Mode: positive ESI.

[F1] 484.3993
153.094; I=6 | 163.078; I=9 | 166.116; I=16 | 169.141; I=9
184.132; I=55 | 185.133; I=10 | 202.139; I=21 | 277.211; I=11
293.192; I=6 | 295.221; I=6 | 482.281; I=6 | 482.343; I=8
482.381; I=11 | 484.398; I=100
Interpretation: Ion formula probably C28H54NO5+. Observed at 5.3 min.

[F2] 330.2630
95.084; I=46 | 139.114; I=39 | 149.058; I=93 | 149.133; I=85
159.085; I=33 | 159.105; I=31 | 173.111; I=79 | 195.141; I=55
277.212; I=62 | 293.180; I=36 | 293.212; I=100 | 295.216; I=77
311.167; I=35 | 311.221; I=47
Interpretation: Ion formula probably C18H36NO4+. Some main peaks are unassigned, so the spectrum may be mixed. Observed at 5.3 min.

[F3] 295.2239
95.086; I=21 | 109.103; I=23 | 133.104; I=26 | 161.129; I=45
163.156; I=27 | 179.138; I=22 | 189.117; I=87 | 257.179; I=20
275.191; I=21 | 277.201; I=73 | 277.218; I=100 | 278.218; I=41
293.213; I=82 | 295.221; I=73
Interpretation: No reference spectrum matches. No confident formula. Low-mass fragments fit 163.156 C6H19N4O+, 109.103 C8H13+, 95.086 C7H11+. Observed at 5.4 min.

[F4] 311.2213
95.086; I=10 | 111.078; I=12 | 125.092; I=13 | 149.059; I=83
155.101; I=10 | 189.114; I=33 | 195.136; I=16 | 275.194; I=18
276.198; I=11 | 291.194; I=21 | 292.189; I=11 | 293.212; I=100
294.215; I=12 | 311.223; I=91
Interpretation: Likely formula C18H30O4 ([M+H]+, ion C18H31O4+). Observed at 5.4 min.
Fragment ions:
95.086 C7H11+
149.059 C9H9O2+
189.114 C9H17O4+
195.136 C12H19O2+
293.212 C18H29O3+

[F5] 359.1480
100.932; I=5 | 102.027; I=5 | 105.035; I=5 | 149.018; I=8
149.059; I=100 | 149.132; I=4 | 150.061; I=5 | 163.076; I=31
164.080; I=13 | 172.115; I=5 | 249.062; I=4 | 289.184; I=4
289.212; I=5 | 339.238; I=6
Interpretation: Likely formula C20H22O6 ([M+H]+, ion C20H23O6+). Observed at 5.5 min.
Fragment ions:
105.035 C7H5O+
149.059 C9H9O2+
149.132 C11H17+
163.076 C10H11O2+

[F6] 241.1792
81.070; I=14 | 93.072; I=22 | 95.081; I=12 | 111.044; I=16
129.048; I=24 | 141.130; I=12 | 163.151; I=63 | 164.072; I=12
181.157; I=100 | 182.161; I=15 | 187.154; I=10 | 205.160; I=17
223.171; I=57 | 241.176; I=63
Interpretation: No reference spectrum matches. No confident formula. Neutral losses: H2O to 223.171, 2 H2O to 205.160, C2H4O2 to 181.157. Low-mass fragments fit 93.072 C7H9+. Observed at 5.5 min.

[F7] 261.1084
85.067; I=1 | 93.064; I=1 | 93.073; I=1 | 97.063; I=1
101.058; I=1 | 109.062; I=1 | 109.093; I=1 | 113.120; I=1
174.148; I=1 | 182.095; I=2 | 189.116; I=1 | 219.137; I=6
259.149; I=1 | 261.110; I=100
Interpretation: Ion formula probably C13H18NaO4+. This ion alone may not settle the call. Observed at 5.5 min.

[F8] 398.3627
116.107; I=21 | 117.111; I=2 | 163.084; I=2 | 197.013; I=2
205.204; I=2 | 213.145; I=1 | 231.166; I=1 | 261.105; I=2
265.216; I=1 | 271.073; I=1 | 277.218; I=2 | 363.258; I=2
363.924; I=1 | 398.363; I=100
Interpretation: Ion formula probably C24H48NO3+. Observed at 5.5 min.
Fragment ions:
116.107 C6H14NO+
398.363 C24H48NO3+ precursor

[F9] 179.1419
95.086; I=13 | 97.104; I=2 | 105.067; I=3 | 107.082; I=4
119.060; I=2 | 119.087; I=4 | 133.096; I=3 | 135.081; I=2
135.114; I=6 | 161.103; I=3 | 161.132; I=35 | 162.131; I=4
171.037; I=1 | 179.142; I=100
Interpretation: Likely formula C12H18O ([M+H]+, ion C12H19O+). Observed at 5.5 min.
Possible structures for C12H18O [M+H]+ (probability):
2-cyclohexylidenecyclohexan-1-one, O=C1CCCCC1=C1CCCCC1: 0.13
3a,7,7a-trimethyl-1,2,3,5-tetrahydroinden-4-one, CC1=CCC(=O)C2(C)CCCC12C: 0.04
2-(cyclohexen-1-yl)cyclohexan-1-one, O=C1CCCCC1C1=CCCCC1: 0.04
other: 0.79
Fragment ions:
95.086 C7H11+
119.087 C9H11+
135.081 C9H11O+
161.132 C12H17+
179.142 C12H19O+ precursor

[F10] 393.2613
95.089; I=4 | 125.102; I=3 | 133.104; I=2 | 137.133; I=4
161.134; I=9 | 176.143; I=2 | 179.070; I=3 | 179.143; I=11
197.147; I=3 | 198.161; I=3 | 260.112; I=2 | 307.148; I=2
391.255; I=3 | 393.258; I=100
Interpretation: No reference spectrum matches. No confident formula. Low-mass fragments fit 137.133 C10H17+. Observed at 5.6 min.

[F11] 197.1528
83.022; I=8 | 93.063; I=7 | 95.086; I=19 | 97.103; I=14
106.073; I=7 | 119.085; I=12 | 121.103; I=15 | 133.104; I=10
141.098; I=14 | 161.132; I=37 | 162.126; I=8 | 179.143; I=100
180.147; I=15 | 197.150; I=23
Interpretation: Likely formula C12H20O2 ([M+H]+, ion C12H21O2+). This scan alone may not settle the call. Observed at 5.6 min.
Possible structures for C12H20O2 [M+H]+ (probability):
6-Dodecen-4-olide, CCCCCC=CCC1CCC(=O)O1: 0.21
2-propyl-2,3,4,5,8,9-hexahydrooxecin-10-one, CCCC1CCCC=CCCC(=O)O1: 0.10
3-ethylidene-5-hexyloxolan-2-one, CC=C1CC(CCCCCC)OC1=O: 0.06
other: 0.63
Fragment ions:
95.086 C7H11+
97.103 C7H13+
119.085 C9H11+
121.103 C9H13+
161.132 C12H17+
179.143 C12H19O+

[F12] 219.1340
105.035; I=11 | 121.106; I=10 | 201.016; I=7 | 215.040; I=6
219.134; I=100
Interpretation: Composition C12H20NaO2+; not identified further. This ion alone may not settle the call. Observed at 5.6 min.

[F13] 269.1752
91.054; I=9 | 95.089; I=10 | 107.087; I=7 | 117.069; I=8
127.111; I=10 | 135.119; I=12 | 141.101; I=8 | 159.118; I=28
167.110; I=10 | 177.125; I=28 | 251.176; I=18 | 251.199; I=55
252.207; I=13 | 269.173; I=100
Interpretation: Ion formula probably C15H25O4+. This spectrum alone may not be enough to confirm it. Observed at 5.6 min.

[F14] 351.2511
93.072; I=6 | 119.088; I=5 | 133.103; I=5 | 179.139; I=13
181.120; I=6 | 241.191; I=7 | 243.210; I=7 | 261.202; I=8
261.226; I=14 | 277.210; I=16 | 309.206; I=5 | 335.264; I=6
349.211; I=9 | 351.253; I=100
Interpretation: Ion formula probably C21H35O4+. This scan alone may not settle the call. Observed at 5.6 min.

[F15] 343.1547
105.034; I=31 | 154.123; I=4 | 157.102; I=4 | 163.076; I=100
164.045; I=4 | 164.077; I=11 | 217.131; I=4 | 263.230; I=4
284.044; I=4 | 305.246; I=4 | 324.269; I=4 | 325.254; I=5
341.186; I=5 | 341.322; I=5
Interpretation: [M+H]+ of C20H22O5; best candidate, uncertain: Di(propylene glycol) dibenzoate, CC(COCC(C)OC(=O)c1ccccc1)OC(=O)c1ccccc1. This scan alone may not settle the call. Observed at 5.6 min.
Possible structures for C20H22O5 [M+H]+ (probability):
Di(propylene glycol) dibenzoate, CC(COCC(C)OC(=O)c1ccccc1)OC(=O)c1ccccc1: 0.52
2-(2-benzoyloxypropoxy)propyl benzoate, CC(COC(=O)c1ccccc1)OCC(C)OC(=O)c1ccccc1: 0.07
3-(3-benzoyloxypropoxy)propyl benzoate, O=C(OCCCOCCCOC(=O)c1ccccc1)c1ccccc1: 0.06
other: 0.35
Fragment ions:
105.034 C7H5O+
163.076 C10H11O2+

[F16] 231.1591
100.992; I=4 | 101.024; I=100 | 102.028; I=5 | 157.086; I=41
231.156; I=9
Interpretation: Likely Dibutyl succinate, CCCCOC(=O)CCC(=O)OCCCC (C12H22O4, [M+H]+). Likely class: Fatty Acyls. Observed at 5.7 min.
Possible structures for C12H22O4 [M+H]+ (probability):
Dibutyl succinate, CCCCOC(=O)CCC(=O)OCCCC: 0.82
other: 0.18
Fragment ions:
101.024 C4H5O3+
157.086 C8H13O3+

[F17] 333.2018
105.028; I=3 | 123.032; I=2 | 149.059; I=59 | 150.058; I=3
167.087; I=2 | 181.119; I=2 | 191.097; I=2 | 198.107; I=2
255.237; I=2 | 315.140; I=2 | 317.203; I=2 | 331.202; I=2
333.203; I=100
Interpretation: Ion formula probably C20H29O4+. This scan alone may not settle the call. Observed at 5.7 min.
Fragment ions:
149.059 C9H9O2+
333.203 C20H29O4+ precursor

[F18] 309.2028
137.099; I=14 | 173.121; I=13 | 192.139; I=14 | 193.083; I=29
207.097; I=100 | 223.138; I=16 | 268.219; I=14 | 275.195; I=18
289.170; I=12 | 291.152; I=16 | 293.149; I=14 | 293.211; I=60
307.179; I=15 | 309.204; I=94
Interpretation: Ion formula probably C18H29O4+. This scan alone may not settle the call. Some main peaks are unassigned, so the spectrum may be mixed. Observed at 5.7 min.

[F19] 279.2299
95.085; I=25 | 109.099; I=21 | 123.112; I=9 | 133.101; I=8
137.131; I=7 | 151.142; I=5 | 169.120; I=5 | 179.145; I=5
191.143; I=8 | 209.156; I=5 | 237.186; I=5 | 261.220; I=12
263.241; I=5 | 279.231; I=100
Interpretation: Composition C18H31O2+; not identified further. Observed at 5.7 min.

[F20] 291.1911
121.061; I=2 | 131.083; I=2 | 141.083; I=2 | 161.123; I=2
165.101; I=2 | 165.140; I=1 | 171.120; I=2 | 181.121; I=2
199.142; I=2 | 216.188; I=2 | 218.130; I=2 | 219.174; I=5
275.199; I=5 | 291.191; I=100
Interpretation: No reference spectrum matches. No confident formula. Low-mass fragments fit 165.140 C10H17N2+. Observed at 5.7 min.

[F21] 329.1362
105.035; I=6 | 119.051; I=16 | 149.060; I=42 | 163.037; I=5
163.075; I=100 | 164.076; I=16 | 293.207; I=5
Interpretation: [M+H]+ of C19H20O5; best candidate, uncertain: 2-(2-benzoyloxyethoxy)ethyl 4-methylbenzoate, Cc1ccc(C(=O)OCCOCCOC(=O)c2ccccc2)cc1. Likely class: Benzene and substituted derivatives. Observed at 5.7 min.
Possible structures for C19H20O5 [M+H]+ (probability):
2-(2-benzoyloxyethoxy)ethyl 4-methylbenzoate, Cc1ccc(C(=O)OCCOCCOC(=O)c2ccccc2)cc1: 0.59
other: 0.41
Fragment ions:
105.035 C7H5O+
119.051 C8H7O+
149.060 C9H9O2+
163.075 C10H11O2+

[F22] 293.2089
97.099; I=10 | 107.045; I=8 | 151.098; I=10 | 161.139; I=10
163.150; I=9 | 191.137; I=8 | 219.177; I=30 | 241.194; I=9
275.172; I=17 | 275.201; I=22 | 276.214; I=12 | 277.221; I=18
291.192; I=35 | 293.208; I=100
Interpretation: Ion formula probably C18H29O3+. This scan alone may not settle the call. Observed at 5.8 min.

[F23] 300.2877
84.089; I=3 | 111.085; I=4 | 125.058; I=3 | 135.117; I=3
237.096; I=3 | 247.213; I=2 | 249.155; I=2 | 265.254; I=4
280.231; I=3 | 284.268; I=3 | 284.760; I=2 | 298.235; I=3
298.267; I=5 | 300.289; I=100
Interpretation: Ion formula probably C18H38NO2+. This scan alone may not settle the call. Observed at 5.8 min.

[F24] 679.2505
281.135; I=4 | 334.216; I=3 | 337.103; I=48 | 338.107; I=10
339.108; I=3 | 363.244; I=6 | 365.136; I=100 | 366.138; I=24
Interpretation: [2M+Na]+ of C19H20O5; best candidate, uncertain: 2-(2-benzoyloxyethoxy)ethyl 4-methylbenzoate, Cc1ccc(C(=O)OCCOCCOC(=O)c2ccccc2)cc1. Likely class: Benzene and substituted derivatives. This ion alone may not settle the call. Observed at 5.8 min.

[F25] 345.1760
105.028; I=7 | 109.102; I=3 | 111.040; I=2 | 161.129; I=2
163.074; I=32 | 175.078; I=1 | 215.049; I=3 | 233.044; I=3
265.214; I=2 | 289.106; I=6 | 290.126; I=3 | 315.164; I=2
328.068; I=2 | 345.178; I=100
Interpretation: Ion formula probably C19H25N2O4+. This scan alone may not settle the call. Observed at 5.8 min.
Fragment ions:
109.102 C8H13+
161.129 C7H17N2O2+
163.074 C10H11O2+
345.178 C19H25N2O4+ precursor

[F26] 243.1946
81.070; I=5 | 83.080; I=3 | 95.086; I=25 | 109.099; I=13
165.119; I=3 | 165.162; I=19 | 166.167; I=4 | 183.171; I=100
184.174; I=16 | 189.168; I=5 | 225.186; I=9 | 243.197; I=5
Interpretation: Composition C14H27O3+; not identified further. This scan alone may not settle the call. Some main peaks are unassigned, so the spectrum may be mixed. Observed at 5.8 min.

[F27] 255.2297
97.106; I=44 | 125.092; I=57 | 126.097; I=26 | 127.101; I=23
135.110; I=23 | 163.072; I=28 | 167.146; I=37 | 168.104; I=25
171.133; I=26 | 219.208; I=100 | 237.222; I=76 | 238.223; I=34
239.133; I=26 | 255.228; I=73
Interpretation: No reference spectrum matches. No confident formula. Neutral losses: 2 H2O to 219.208. Observed at 5.8 min.

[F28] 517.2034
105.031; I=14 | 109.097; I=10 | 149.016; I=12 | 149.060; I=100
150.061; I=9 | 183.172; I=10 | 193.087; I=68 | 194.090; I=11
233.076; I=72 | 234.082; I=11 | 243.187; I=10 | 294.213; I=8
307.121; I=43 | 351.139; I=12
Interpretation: Ion formula probably C27H33O10+. Likely class: Benzene and substituted derivatives. This scan alone may not settle the call. Observed at 5.8 min.
Possible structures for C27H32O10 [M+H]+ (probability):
O=C(CCCC(=O)OCCOCCOC(=O)c1ccccc1)OCCOCCOC(=O)c1ccccc1 (in silico): 0.11
other: 0.89
Fragment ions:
149.060 C9H9O2+
193.087 C11H13O3+
307.121 C16H19O6+
351.139 C25H19O2+

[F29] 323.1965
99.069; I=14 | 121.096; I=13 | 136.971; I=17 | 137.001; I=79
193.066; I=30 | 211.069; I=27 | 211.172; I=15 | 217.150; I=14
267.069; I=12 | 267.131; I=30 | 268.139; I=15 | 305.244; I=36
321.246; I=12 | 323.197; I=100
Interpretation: Ion formula probably C15H32O5P+. This scan alone may not settle the call. Observed at 5.8 min.

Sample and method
Source: Homo sapiens
Instrument: maXis
Sample: clinical group: deceased; extract: 80% methanol; treatment: decomposition of donor body outdoors; method: reverse phase C18, positive ESI, maXis II; material: skin swab
Dataset: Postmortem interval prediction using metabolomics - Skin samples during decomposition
